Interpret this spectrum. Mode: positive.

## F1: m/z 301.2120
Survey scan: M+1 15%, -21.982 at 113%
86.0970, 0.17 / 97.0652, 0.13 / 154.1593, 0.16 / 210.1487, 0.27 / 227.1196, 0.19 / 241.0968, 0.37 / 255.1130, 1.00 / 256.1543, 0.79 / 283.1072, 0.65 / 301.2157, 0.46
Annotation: Ion formula probably C15H29N2O4+. The call may need more than this one scan. It comes off at 1.5 min. CE 30.

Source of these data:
Instrument: Thermo Q Exactive HF hybrid Orbitrap
Run type: pooled QC
This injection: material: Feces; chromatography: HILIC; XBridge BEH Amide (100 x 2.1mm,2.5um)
Dataset: Short-term alterations in dietary amino acids override host genetic susceptibility and reveal mechanisms of Salmonella Typhimurium small intestine colonization
